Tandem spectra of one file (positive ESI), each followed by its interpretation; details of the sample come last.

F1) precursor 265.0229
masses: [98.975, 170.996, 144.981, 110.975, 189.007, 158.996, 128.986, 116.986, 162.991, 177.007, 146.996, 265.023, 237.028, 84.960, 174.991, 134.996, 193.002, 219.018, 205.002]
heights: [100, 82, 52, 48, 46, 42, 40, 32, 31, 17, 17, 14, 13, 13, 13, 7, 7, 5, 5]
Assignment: Reads as calcium adduct ion (CaC7H13O8+). (p = 0.97). Elutes at 0.3 min.

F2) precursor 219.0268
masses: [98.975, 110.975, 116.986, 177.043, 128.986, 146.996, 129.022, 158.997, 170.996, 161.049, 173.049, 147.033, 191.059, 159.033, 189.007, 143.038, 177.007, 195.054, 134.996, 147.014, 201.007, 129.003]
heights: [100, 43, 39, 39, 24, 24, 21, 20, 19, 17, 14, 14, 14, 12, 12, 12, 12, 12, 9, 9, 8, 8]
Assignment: Best ion formula, uncertain: C6H12KO6+. The call may need more than this one scan. Much of the strong signal is not assigned to this ion. Elutes at 0.3 min.

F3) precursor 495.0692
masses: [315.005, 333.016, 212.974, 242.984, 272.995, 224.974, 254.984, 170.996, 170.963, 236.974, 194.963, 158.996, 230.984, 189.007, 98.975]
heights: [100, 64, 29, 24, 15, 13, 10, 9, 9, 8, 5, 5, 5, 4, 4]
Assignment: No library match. No formula scored well. Precursor loses C6H10O5 to 333.016, C6H12O6 to 315.005. Elutes at 0.3 min.

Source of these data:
Study organism: Homo sapiens
Acquired on: Q Exactive
Preparation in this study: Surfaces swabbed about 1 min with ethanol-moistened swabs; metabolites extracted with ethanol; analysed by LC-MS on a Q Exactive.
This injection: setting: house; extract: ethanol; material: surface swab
Study: Homechem LCMS data
MassIVE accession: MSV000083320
